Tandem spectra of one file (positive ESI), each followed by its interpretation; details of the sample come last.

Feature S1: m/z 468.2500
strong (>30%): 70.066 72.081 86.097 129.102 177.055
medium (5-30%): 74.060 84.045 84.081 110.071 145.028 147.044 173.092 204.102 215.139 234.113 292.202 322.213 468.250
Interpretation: Tentatively COc1cc(C=CC(=O)N(CCCCN)CCCNC(=O)C=Cc2ccc(O)cc2)ccc1O or a related isomer (C26H33N3O5, [M+H]+). Likely class: Cinnamic acids and derivatives. Retention time: 2.9 min.
Chance of each structure for C26H33N3O5 [M+H]+: COc1cc(C=CC(=O)N(CCCCN)CCCNC(=O)C=Cc2ccc(O)cc2)ccc1O, p=0.08; COc1cc(C=CC(=O)NCCCCNCCCNC(=O)C=Cc2ccc(O)cc2)ccc1O, p=0.07; COc1cc(C=CC(=O)NCCCN(CCCCN)C(=O)C=Cc2ccc(O)cc2)ccc1O, p=0.06; COc1cc(C=CC(=O)NCCCNCCCCNC(=O)C=Cc2ccc(O)cc2)ccc1O, p=0.06; other, p=0.73
Annotated peaks: m/z 70.066 C4H8N+; m/z 72.081 C4H10N+; m/z 74.060 C3H8NO+; m/z 84.045 C4H6NO+; m/z 84.081 C5H10N+; m/z 86.097 C5H12N+; m/z 110.071 C5H8N3+; m/z 129.102 C6H13N2O+; m/z 145.028 C9H5O2+; m/z 147.044 C9H7O2+; m/z 173.092 C7H13N2O3+; m/z 177.055 C10H9O3+; m/z 204.102 C12H14NO2+; m/z 215.139 C10H19N2O3+; m/z 234.113 C13H16NO3+; m/z 292.202 C16H26N3O2+ loss of C10H8O3; m/z 322.213 C17H28N3O3+ loss of C9H6O2; m/z 468.250 precursor

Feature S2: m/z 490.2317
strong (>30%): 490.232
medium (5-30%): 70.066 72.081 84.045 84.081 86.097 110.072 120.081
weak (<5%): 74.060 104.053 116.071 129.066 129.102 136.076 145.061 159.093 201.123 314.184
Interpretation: Tentatively COc1cc(C=CC(=O)N(CCCCN)CCCNC(=O)C=Cc2ccc(O)cc2)ccc1O or a related isomer (C26H33N3O5, [M+Na]+). Another ion of the same compound would help confirm this. Retention time: 2.9 min.
Annotated peaks: m/z 70.066 C4H8N+; m/z 72.081 C4H10N+; m/z 74.060 C3H8NO+; m/z 84.045 C4H6NO+; m/z 84.081 C5H10N+; m/z 86.097 C5H12N+; m/z 110.072 C5H8N3+; m/z 116.071 C5H10NO2+; m/z 120.081 C8H10N+; m/z 129.066 C5H9N2O2+; m/z 129.102 C6H13N2O+; m/z 136.076 C8H10NO+; m/z 145.061 C5H9N2O3+; m/z 201.123 C9H17N2O3+; m/z 314.184 C16H25N3NaO2+ loss of C10H8O3; m/z 490.232 precursor

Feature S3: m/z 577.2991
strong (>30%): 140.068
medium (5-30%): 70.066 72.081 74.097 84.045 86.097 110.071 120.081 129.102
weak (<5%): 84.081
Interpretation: Ion formula probably C27H41N6O8+. Another ion of the same compound would help confirm this. Retention time: 2.9 min.

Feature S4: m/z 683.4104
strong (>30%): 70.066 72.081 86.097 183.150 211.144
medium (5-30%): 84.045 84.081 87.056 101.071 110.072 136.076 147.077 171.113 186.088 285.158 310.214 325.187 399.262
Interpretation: Ion formula probably C31H55N8O9+. Retention time: 2.8 min.
Annotated peaks: m/z 70.066 C4H8N+; m/z 72.081 C4H10N+; m/z 84.045 C4H6NO+; m/z 84.081 C5H10N+; m/z 86.097 C5H12N+; m/z 87.056 C3H7N2O+; m/z 101.071 C4H9N2O+; m/z 110.072 C5H8N3+; m/z 136.076 C8H10NO+; m/z 147.077 C5H11N2O3+; m/z 171.113 C8H15N2O2+; m/z 183.150 C10H19N2O+; m/z 186.088 C7H12N3O3+; m/z 211.144 C11H19N2O2+; m/z 310.214 C16H28N3O3+

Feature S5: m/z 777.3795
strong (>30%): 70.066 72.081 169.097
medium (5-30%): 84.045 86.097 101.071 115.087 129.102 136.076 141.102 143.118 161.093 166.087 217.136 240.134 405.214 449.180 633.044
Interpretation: Fragments with one fitting formula: 161.093 C6H13N2O3+, 143.118 C7H15N2O+, 141.102 C7H13N2O+, 136.076 C8H10NO+, 129.102 C6H13N2O+, 115.087 C5H11N2O+, 101.071 C4H9N2O+, 86.097 C5H12N+, 84.045 C4H6NO+, 72.081 C4H10N+, 70.066 C4H8N+. Often a marker: 86.097 (leucine or isoleucine immonium), 84.045 (glutamate or glutamine fragment), 70.066 (proline immonium); isomers are possible. Retention time: 2.8 min.

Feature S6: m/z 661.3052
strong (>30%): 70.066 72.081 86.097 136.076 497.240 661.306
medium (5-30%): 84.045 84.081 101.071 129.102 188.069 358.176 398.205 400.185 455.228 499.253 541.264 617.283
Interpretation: C30H46N4NaO11+; most likely C30H46N4O11 as [M+Na]+. No structure assigned. Retention time: 2.9 min.
Chance of each structure for C30H46N4O11 [M+Na]+: CC(C)CC(NC(=O)C(NCC(=O)C(O)C(O)C(O)CO)C(C)O)C(=O)NC(Cc1ccccc1)C(=O)N1CCCC1C(=O)O (in silico), p=0.09; CC(C)CC(NC(=O)C1CCCN1C(=O)C(NCC(=O)C(O)C(O)C(O)CO)C(C)O)C(=O)NC(Cc1ccccc1)C(=O)O (in silico), p=0.07; other, p=0.84
Annotated peaks: m/z 70.066 C4H8N+; m/z 72.081 C4H10N+; m/z 84.045 C4H6NO+; m/z 84.081 C5H10N+; m/z 86.097 C5H12N+; m/z 101.071 C4H9N2O+; m/z 129.102 C6H13N2O+; m/z 136.076 C8H10NO+; m/z 188.069 C9H11NNaO2+; m/z 398.205 C20H29N3NaO4+; m/z 499.253 C24H36N4NaO6+ loss of C6H10O5; m/z 661.306 precursor

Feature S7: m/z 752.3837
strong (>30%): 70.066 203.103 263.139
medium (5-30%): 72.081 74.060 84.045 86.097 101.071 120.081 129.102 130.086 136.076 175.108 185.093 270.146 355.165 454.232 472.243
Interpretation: Fragments with one fitting formula: 136.076 C8H10NO+, 130.086 C6H12NO2+, 120.081 C8H10N+, 101.071 C4H9N2O+, 86.097 C5H12N+, 84.045 C4H6NO+, 74.060 C3H8NO+, 72.081 C4H10N+, 70.066 C4H8N+. Often a marker: 136.076 (tyrosine immonium), 120.081 (phenylalanine immonium), 86.097 (leucine or isoleucine immonium); isomers are possible. Retention time: 2.9 min.

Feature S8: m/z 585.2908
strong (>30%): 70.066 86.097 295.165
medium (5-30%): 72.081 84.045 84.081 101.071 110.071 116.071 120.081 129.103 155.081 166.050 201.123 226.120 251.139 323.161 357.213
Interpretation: Fragments with one fitting formula: 129.103 C6H13N2O+, 120.081 C8H10N+, 116.071 C5H10NO2+, 101.071 C4H9N2O+, 86.097 C5H12N+, 84.081 C5H10N+, 84.045 C4H6NO+, 72.081 C4H10N+, 70.066 C4H8N+. Often a marker: 120.081 (phenylalanine immonium), 86.097 (leucine or isoleucine immonium), 84.081 (lysine or pipecolate immonium); isomers are possible. Retention time: 2.9 min.

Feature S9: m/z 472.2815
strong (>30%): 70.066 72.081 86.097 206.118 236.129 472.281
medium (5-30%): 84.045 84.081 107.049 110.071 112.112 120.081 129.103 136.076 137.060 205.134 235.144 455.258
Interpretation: C26H38N3O5+; most likely C26H37N3O5 as [M+H]+. No structure assigned. This scan alone may not settle the call. Retention time: 2.8 min.
Chance of each structure for C26H37N3O5 [M+H]+: COc1cc(CCC(=O)NCCCN(CCCCN)C(=O)CCc2ccc(O)cc2)ccc1O (in silico), p=0.10; COc1cc(CCC(=O)N(CCCCN)CCCNC(=O)CCc2ccc(O)cc2)ccc1O (in silico), p=0.04; other, p=0.86
Annotated peaks: m/z 70.066 C4H8N+; m/z 72.081 C4H10N+; m/z 84.045 C4H6NO+; m/z 84.081 C5H10N+; m/z 86.097 C5H12N+; m/z 107.049 C7H7O+; m/z 110.071 C5H8N3+; m/z 112.112 C7H14N+; m/z 120.081 C8H10N+; m/z 129.103 C6H13N2O+; m/z 136.076 C8H10NO+; m/z 137.060 C8H9O2+; m/z 205.134 C12H17N2O+; m/z 206.118 C12H16NO2+; m/z 235.144 C13H19N2O2+; m/z 236.129 C13H18NO3+; m/z 472.281 precursor

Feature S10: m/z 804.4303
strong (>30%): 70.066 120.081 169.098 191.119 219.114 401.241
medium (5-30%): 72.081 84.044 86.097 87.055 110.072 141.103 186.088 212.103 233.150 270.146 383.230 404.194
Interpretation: Fragments with one fitting formula: 141.103 C7H13N2O+, 120.081 C8H10N+, 87.055 C3H7N2O+, 86.097 C5H12N+, 84.044 C4H6NO+, 72.081 C4H10N+, 70.066 C4H8N+. Often a marker: 120.081 (phenylalanine immonium), 86.097 (leucine or isoleucine immonium), 84.044 (glutamate or glutamine fragment); isomers are possible. Retention time: 2.9 min.

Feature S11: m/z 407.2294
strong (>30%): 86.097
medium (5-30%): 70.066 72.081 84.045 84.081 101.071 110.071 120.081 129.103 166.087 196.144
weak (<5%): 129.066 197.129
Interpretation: Tentatively Leu-Gln-Phe, CC(C)CC(N)C(=O)NC(CCC(N)=O)C(=O)NC(Cc1ccccc1)C(=O)O or a related isomer (C20H30N4O5, [M+H]+). Likely class: Polypeptides. Retention time: 2.9 min.
Chance of each structure for C20H30N4O5 [M+H]+: Gln-Ile-Phe, CCC(C)C(NC(=O)C(N)CCC(N)=O)C(=O)NC(Cc1ccccc1)C(=O)O, p=0.08; Leu-Gln-Phe, CC(C)CC(N)C(=O)NC(CCC(N)=O)C(=O)NC(Cc1ccccc1)C(=O)O, p=0.05; Ile-Gln-Phe, CCC(C)C(N)C(=O)NC(CCC(N)=O)C(=O)NC(Cc1ccccc1)C(=O)O, p=0.04; other, p=0.83
Annotated peaks: m/z 70.066 C4H8N+; m/z 72.081 C4H10N+; m/z 84.045 C4H6NO+; m/z 84.081 C5H10N+; m/z 86.097 C5H12N+; m/z 101.071 C4H9N2O+; m/z 110.071 C5H8N3+; m/z 120.081 C8H10N+; m/z 129.066 C5H9N2O2+; m/z 129.103 C6H13N2O+; m/z 166.087 C9H12NO2+; m/z 196.144 C10H18N3O+; m/z 197.129 C10H17N2O2+

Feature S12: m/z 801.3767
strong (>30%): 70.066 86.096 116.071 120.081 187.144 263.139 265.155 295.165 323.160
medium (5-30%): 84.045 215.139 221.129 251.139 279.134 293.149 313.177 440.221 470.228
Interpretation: Ion formula probably C35H54N8NaO12+. Another ion of the same compound would help confirm this. Retention time: 2.8 min.
Annotated peaks: m/z 70.066 C4H8N+; m/z 84.045 C4H6NO+; m/z 86.096 C5H12N+; m/z 116.071 C5H10NO2+; m/z 120.081 C8H10N+; m/z 187.144 C9H19N2O2+; m/z 215.139 C10H19N2O3+; m/z 221.129 C12H17N2O2+; m/z 251.139 C13H19N2O3+; m/z 263.139 C14H19N2O3+; m/z 265.155 C14H21N2O3+

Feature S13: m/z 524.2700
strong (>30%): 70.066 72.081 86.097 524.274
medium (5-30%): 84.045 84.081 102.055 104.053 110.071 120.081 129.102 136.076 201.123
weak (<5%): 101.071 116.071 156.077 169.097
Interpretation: Fragments with one fitting formula: 136.076 C8H10NO+, 129.102 C6H13N2O+, 120.081 C8H10N+, 110.071 C5H8N3+, 102.055 C4H8NO2+, 86.097 C5H12N+, 84.081 C5H10N+, 84.045 C4H6NO+, 72.081 C4H10N+, 70.066 C4H8N+. Often a marker: 136.076 (tyrosine immonium), 120.081 (phenylalanine immonium), 110.071 (histidine immonium); isomers are possible. Retention time: 2.8 min.

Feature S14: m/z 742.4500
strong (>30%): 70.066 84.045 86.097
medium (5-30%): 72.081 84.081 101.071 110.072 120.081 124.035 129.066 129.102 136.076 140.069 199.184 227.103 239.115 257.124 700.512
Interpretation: Ion formula probably C38H60N7O8+. Retention time: 2.8 min.
Annotated peaks: m/z 70.066 C4H8N+; m/z 72.081 C4H10N+; m/z 84.045 C4H6NO+; m/z 84.081 C5H10N+; m/z 86.097 C5H12N+; m/z 101.071 C4H9N2O+; m/z 110.072 C5H8N3+; m/z 120.081 C8H10N+; m/z 129.066 C5H9N2O2+; m/z 129.102 C6H13N2O+; m/z 136.076 C8H10NO+; m/z 227.103 C10H15N2O4+

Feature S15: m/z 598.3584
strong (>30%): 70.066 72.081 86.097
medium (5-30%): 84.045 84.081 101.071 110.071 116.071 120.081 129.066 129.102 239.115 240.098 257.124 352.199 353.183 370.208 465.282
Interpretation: C27H48N7O8+; most likely C27H47N7O8 as [M+H]+. No structure assigned. Retention time: 2.9 min.
Annotated peaks: m/z 70.066 C4H8N+; m/z 72.081 C4H10N+; m/z 84.045 C4H6NO+; m/z 84.081 C5H10N+; m/z 86.097 C5H12N+; m/z 101.071 C4H9N2O+; m/z 110.071 C5H8N3+; m/z 116.071 C5H10NO2+; m/z 120.081 C8H10N+; m/z 129.066 C5H9N2O2+; m/z 129.102 C6H13N2O+; m/z 239.115 C10H15N4O3+; m/z 353.183 C16H25N4O5+; m/z 370.208 C16H28N5O5+; m/z 465.282 C22H37N6O5+ loss of C5H11NO3

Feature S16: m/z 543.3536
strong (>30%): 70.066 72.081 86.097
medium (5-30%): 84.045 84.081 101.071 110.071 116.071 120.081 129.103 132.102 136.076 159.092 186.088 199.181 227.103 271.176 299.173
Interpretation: Fragments with one fitting formula: 159.092 C10H11N2+, 136.076 C8H10NO+, 132.102 C6H14NO2+, 129.103 C6H13N2O+, 120.081 C8H10N+, 116.071 C5H10NO2+, 110.071 C5H8N3+, 101.071 C4H9N2O+, 86.097 C5H12N+, 84.081 C5H10N+, 84.045 C4H6NO+, 72.081 C4H10N+, 70.066 C4H8N+. Often a marker: 86.097 (leucine or isoleucine immonium), 84.081 (lysine or pipecolate immonium), 84.045 (glutamate or glutamine fragment); isomers are possible. Ranked ion formulas (unconfirmed): C30H47N4O5+ (100% of fragment height). Retention time: 2.9 min.

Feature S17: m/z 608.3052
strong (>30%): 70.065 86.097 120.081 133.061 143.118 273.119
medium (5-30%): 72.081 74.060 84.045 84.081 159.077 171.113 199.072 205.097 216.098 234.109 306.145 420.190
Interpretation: Fragments with one fitting formula: 143.118 C7H15N2O+, 120.081 C8H10N+, 86.097 C5H12N+, 84.081 C5H10N+, 84.045 C4H6NO+, 74.060 C3H8NO+, 72.081 C4H10N+, 70.065 C4H8N+. Often a marker: 120.081 (phenylalanine immonium), 86.097 (leucine or isoleucine immonium), 70.065 (proline immonium); isomers are possible. Retention time: 2.8 min.

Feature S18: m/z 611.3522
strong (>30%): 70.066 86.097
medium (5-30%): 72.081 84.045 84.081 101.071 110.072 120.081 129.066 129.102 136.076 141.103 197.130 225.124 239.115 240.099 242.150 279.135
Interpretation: Ion formula probably C27H47N8O8+. Another ion of the same compound would help confirm this. Retention time: 2.9 min.
Annotated peaks: m/z 70.066 C4H8N+; m/z 72.081 C4H10N+; m/z 84.045 C4H6NO+; m/z 84.081 C5H10N+; m/z 86.097 C5H12N+; m/z 101.071 C4H9N2O+; m/z 110.072 C5H8N3+; m/z 120.081 C8H10N+; m/z 129.066 C5H9N2O2+; m/z 129.102 C6H13N2O+; m/z 136.076 C8H10NO+; m/z 141.103 C7H13N2O+; m/z 197.130 C10H17N2O2+; m/z 225.124 C11H17N2O3+; m/z 242.150 C11H20N3O3+

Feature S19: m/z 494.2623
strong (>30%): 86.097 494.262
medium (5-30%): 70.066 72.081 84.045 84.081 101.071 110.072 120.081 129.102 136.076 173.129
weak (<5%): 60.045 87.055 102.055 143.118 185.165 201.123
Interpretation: Fragments with one fitting formula: 129.102 C6H13N2O+, 120.081 C8H10N+, 102.055 C4H8NO2+, 101.071 C4H9N2O+, 87.055 C3H7N2O+, 86.097 C5H12N+, 84.081 C5H10N+, 84.045 C4H6NO+, 72.081 C4H10N+, 70.066 C4H8N+, 60.045 C2H6NO+. Often a marker: 120.081 (phenylalanine immonium), 86.097 (leucine or isoleucine immonium), 84.081 (lysine or pipecolate immonium); isomers are possible. Retention time: 2.8 min.

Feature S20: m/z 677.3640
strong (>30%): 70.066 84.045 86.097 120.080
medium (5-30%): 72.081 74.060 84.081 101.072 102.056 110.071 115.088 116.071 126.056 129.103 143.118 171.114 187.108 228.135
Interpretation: Fragments with one fitting formula: 143.118 C7H15N2O+, 129.103 C6H13N2O+, 126.056 C6H8NO2+, 120.080 C8H10N+, 116.071 C5H10NO2+, 115.088 C5H11N2O+, 102.056 C4H8NO2+, 101.072 C4H9N2O+, 86.097 C5H12N+, 84.081 C5H10N+, 84.045 C4H6NO+, 74.060 C3H8NO+, 72.081 C4H10N+, 70.066 C4H8N+. Often a marker: 120.080 (phenylalanine immonium), 86.097 (leucine or isoleucine immonium), 84.045 (glutamate or glutamine fragment); isomers are possible. Ranked ion formulas (unconfirmed): C35H53N2O11+ (90% of fragment height). Retention time: 2.9 min.

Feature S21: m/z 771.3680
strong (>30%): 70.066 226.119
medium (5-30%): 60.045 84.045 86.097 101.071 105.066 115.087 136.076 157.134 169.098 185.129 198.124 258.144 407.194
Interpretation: C34H52N8NaO11+; most likely C34H52N8O11 as [M+Na]+. No structure assigned. Likely class: Polypeptides. Another ion of the same compound would help confirm this. Retention time: 2.8 min.
Annotated peaks: m/z 60.045 C2H6NO+; m/z 70.066 C4H8N+; m/z 84.045 C4H6NO+; m/z 86.097 C5H12N+; m/z 101.071 C4H9N2O+; m/z 105.066 C3H9N2O2+; m/z 115.087 C5H11N2O+; m/z 136.076 C8H10NO+; m/z 157.134 C8H17N2O+; m/z 169.098 C8H13N2O2+; m/z 185.129 C9H17N2O2+; m/z 198.124 C9H16N3O2+; m/z 226.119 C10H16N3O3+

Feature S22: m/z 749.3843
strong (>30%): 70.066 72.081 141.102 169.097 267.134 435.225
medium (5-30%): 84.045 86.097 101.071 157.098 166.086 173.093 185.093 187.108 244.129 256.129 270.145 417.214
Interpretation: C34H53N8O11+; most likely C34H52N8O11 as [M+H]+. No structure assigned. Retention time: 2.8 min.
Annotated peaks: m/z 70.066 C4H8N+; m/z 72.081 C4H10N+; m/z 84.045 C4H6NO+; m/z 86.097 C5H12N+; m/z 101.071 C4H9N2O+; m/z 141.102 C7H13N2O+; m/z 157.098 C7H13N2O2+; m/z 166.086 C9H12NO2+; m/z 169.097 C8H13N2O2+; m/z 173.093 C7H13N2O3+; m/z 185.093 C8H13N2O3+; m/z 187.108 C8H15N2O3+; m/z 244.129 C10H18N3O4+; m/z 256.129 C11H18N3O4+

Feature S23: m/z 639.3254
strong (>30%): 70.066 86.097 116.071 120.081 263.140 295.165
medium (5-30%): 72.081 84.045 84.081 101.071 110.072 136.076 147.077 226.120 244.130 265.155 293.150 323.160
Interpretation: C30H47N4O11+; most likely C30H46N4O11 as [M+H]+. No structure assigned. Retention time: 2.8 min.
Chance of each structure for C30H46N4O11 [M+H]+: CC(C)CC(NC(=O)C(NCC(=O)C(O)C(O)C(O)CO)C(C)O)C(=O)NC(Cc1ccccc1)C(=O)N1CCCC1C(=O)O (in silico), p=0.11; CCC(C)C(NC(=O)C(NCC(=O)C(O)C(O)C(O)CO)C(C)O)C(=O)NC(Cc1ccccc1)C(=O)N1CCCC1C(=O)O (in silico), p=0.10; other, p=0.79
Annotated peaks: m/z 70.066 C4H8N+; m/z 72.081 C4H10N+; m/z 84.045 C4H6NO+; m/z 84.081 C5H10N+; m/z 86.097 C5H12N+; m/z 101.071 C4H9N2O+; m/z 110.072 C5H8N3+; m/z 116.071 C5H10NO2+; m/z 120.081 C8H10N+; m/z 136.076 C8H10NO+; m/z 147.077 C5H11N2O3+; m/z 244.130 C10H18N3O4+; m/z 263.140 C14H19N2O3+; m/z 265.155 C14H21N2O3+; m/z 293.150 C15H21N2O4+; m/z 295.165 C15H23N2O4+; m/z 323.160 C16H23N2O5+

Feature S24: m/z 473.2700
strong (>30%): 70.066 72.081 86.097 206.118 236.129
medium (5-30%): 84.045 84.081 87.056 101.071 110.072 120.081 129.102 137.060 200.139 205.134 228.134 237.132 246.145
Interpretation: Tentatively CCC(C)C(NC(=O)C(CC(C)C)NC(=O)C(N)CC(N)=O)C(=O)NC(CC(N)=O)C(=O)O or a related isomer (C20H36N6O7, [M+H]+). Retention time: 2.7 min.
Annotated peaks: m/z 70.066 C4H8N+; m/z 72.081 C4H10N+; m/z 84.045 C4H6NO+; m/z 84.081 C5H10N+; m/z 86.097 C5H12N+; m/z 87.056 C3H7N2O+; m/z 101.071 C4H9N2O+; m/z 110.072 C5H8N3+; m/z 120.081 C8H10N+; m/z 129.102 C6H13N2O+; m/z 137.060 C8H9O2+; m/z 200.139 C9H18N3O2+; m/z 205.134 C12H17N2O+; m/z 206.118 C12H16NO2+; m/z 228.134 C10H18N3O3+; m/z 236.129 C13H18NO3+; m/z 246.145 C10H20N3O4+

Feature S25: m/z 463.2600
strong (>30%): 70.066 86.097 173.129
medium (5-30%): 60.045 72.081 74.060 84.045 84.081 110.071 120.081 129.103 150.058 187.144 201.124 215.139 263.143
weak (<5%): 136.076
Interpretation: C20H39N4O6S+; most likely C20H38N4O6S as [M+H]+. No structure assigned. Retention time: 2.8 min.
Annotated peaks: m/z 60.045 C2H6NO+; m/z 70.066 C4H8N+; m/z 72.081 C4H10N+; m/z 74.060 C3H8NO+; m/z 84.045 C4H6NO+; m/z 84.081 C5H10N+; m/z 86.097 C5H12N+; m/z 110.071 C5H8N3+; m/z 120.081 C8H10N+; m/z 129.103 C6H13N2O+; m/z 136.076 C8H10NO+; m/z 150.058 C5H12NO2S+; m/z 173.129 C8H17N2O2+; m/z 187.144 C9H19N2O2+; m/z 201.124 C9H17N2O3+; m/z 215.139 C10H19N2O3+; m/z 263.143 C11H23N2O3S+

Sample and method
Organism: Mus musculus
Mass spectrometer: Q Exactive
Run details: extract: methanol-water (1:1); material: stomach; method: reverse phase C18, positive ESI, Q Exactive
Project: ABX 3D Mouse Plates 1-16
Tags: 3DMouse
MassIVE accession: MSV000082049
